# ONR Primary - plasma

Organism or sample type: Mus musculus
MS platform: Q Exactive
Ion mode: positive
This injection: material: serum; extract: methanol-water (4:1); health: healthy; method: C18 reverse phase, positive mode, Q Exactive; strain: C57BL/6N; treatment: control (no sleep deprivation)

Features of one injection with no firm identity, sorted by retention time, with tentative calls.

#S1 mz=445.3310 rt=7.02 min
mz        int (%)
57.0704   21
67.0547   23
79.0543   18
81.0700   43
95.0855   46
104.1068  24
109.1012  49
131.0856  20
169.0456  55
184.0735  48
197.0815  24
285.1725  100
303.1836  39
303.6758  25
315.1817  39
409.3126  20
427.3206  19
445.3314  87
Losses from the precursor: H2O to 427.3206. Fragments with one fitting formula: 131.0856 C10H11+, 109.1012 C8H13+, 104.1068 C5H14NO+, 95.0855 C7H11+, 81.0700 C6H9+, 79.0543 C6H7+, 67.0547 C5H7+, 57.0704 C4H9+. Commonly read as 104.1068 (choline), though other structures fit.

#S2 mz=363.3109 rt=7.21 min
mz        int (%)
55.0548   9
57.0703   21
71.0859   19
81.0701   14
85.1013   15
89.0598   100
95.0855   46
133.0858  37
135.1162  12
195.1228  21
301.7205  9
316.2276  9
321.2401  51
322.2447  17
[M+H]+ of C20H42O5; a weak lead is 3,6,9,12-Tetraoxatetracosan-1-ol, CCCCCCCCCCCCOCCOCCOCCOCCO or something close to it. Likely class: Organooxygen compounds.
Peak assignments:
- m/z 195.1228 C8H19O5+
- m/z 135.1162 C10H15+
- m/z 95.0855 C7H11+
- m/z 85.1013 C6H13+
- m/z 81.0701 C6H9+
- m/z 71.0859 C5H11+
- m/z 57.0703 C4H9+
- m/z 55.0548 C4H7+
Possible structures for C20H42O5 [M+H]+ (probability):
- 0.63 3,6,9,12-Tetraoxatetracosan-1-ol, CCCCCCCCCCCCOCCOCCOCCOCCO
- 0.37 something else

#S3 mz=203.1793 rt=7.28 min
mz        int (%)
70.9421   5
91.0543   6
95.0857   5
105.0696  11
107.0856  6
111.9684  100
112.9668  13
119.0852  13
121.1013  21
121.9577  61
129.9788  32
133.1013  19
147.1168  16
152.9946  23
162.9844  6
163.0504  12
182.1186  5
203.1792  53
Ion formula C15H23+; adduct and structure open. Some main peaks are unassigned, so the spectrum may be mixed.

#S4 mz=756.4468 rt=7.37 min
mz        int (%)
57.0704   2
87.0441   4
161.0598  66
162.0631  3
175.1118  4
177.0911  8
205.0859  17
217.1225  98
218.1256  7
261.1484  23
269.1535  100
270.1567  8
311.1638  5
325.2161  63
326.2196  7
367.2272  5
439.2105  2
Tentative composition C46H62NO8+.
Peak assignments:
- m/z 367.2272 C24H31O3+
- m/z 325.2161 C22H29O2+
- m/z 311.1638 C20H23O3+
- m/z 269.1535 C18H21O2+
- m/z 261.1484 C16H21O3+
- m/z 217.1225 C14H17O2+
- m/z 205.0859 C12H13O3+
- m/z 177.0911 C11H13O2+
- m/z 175.1118 C12H15O+
- m/z 161.0598 C10H9O2+

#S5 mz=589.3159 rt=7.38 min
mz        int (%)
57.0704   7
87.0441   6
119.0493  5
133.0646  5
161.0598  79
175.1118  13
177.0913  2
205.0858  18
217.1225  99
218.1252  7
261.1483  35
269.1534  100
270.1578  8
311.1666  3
Fragments with one fitting formula: 87.0441 C4H7O2+, 57.0704 C4H9+.

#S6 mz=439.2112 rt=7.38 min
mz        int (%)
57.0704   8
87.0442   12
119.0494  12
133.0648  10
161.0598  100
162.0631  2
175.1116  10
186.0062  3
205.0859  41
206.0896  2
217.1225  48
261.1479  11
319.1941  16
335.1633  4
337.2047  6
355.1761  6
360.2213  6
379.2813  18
Likely formula C26H30O6 ([M+H]+, ion C26H31O6+).
Peak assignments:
- m/z 261.1479 C16H21O3+
- m/z 217.1225 C14H17O2+
- m/z 205.0859 C12H13O3+
- m/z 175.1116 C12H15O+
- m/z 161.0598 C10H9O2+
- m/z 133.0648 C9H9O+
- m/z 119.0494 C8H7O+
- m/z 87.0442 C4H7O2+
- m/z 57.0704 C4H9+
Possible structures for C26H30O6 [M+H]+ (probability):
- 0.16 COc1ccc(C=CC(=O)OCCCCCCOC(=O)C=Cc2ccc(OC)cc2)cc1
- 0.84 something else

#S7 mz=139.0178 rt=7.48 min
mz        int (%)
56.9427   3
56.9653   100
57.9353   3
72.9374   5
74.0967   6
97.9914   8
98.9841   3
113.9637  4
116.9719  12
Reads as inorganic or metal-containing ion.

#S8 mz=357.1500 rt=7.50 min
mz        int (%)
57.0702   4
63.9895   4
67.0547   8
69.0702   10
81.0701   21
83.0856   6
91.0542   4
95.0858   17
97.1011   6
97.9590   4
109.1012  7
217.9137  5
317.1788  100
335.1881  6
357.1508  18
Fragments with one fitting formula: 109.1012 C8H13+, 97.1011 C7H13+, 95.0858 C7H11+, 83.0856 C6H11+, 81.0701 C6H9+, 69.0702 C5H9+, 67.0547 C5H7+.

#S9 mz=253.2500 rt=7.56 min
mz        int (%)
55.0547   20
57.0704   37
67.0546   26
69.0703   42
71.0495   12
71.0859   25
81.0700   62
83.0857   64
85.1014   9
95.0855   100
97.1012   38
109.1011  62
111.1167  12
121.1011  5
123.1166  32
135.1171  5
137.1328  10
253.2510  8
Not annotated.

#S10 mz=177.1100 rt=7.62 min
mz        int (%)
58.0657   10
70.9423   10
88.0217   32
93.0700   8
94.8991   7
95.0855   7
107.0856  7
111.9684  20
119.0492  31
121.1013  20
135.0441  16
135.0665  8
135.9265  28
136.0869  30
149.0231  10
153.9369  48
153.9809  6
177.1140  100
Fragments with one fitting formula: 58.0657 C3H8N+.

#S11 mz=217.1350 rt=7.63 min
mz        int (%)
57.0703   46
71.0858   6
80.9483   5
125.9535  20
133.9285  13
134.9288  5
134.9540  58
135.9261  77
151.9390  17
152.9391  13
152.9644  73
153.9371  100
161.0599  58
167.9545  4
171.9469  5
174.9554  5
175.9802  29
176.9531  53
Fragments with one fitting formula: 71.0858 C5H11+, 57.0703 C4H9+.

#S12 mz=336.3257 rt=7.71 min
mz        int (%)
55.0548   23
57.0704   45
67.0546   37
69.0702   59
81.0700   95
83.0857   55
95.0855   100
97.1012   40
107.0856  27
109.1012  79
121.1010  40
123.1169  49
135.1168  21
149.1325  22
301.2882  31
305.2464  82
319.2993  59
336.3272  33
Tentatively the lipid FA 22:2 amide (C22H41NO, [M+H]+).
Peak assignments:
- m/z 336.3272 C22H42NO+ (precursor)
- m/z 319.2993 C22H39O+ (loss of NH3)
- m/z 301.2882 C22H37+ (loss of H2O + NH3)
- m/z 149.1325 C11H17+
- m/z 135.1168 C10H15+
- m/z 123.1169 C9H15+
- m/z 121.1010 C9H13+
- m/z 109.1012 C8H13+
- m/z 107.0856 C8H11+
- m/z 97.1012 C7H13+
- m/z 95.0855 C7H11+
- m/z 83.0857 C6H11+
- m/z 81.0700 C6H9+
- m/z 69.0702 C5H9+
- m/z 67.0546 C5H7+
- m/z 57.0704 C4H9+
- m/z 55.0548 C4H7+

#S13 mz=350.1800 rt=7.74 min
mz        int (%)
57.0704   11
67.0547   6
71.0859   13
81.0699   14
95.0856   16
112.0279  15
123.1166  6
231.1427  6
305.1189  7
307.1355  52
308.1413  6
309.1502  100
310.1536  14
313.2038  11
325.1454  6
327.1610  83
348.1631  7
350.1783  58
Fragments with one fitting formula: 123.1166 C9H15+, 95.0856 C7H11+, 81.0699 C6H9+, 71.0859 C5H11+, 67.0547 C5H7+, 57.0704 C4H9+.

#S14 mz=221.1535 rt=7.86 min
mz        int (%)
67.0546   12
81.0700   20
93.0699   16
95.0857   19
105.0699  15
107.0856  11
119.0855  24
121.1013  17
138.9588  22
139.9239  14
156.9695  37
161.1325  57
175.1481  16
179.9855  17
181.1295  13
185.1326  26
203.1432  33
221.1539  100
Likely formula C14H20O2 ([M+H]+, ion C14H21O2+).
Peak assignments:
- m/z 221.1539 C14H21O2+ (precursor)
- m/z 203.1432 C14H19O+ (loss of H2O)
- m/z 185.1326 C14H17+ (loss of 2 H2O)
- m/z 175.1481 C13H19+ (loss of CH2O2)
- m/z 161.1325 C12H17+ (loss of C2H4O2)
- m/z 121.1013 C9H13+
- m/z 119.0855 C9H11+
- m/z 107.0856 C8H11+
- m/z 105.0699 C8H9+
- m/z 95.0857 C7H11+
- m/z 93.0699 C7H9+
- m/z 81.0700 C6H9+
- m/z 67.0546 C5H7+
Possible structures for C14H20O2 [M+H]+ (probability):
- 0.13 C=C1CCCC2(C)CC3OC(=O)CC3CC12
- 0.87 something else

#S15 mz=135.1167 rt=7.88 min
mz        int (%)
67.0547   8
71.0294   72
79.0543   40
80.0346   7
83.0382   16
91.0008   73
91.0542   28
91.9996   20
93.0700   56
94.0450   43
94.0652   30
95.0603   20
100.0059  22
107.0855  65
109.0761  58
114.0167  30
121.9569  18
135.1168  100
Ion formula C10H15+; adduct and structure open.
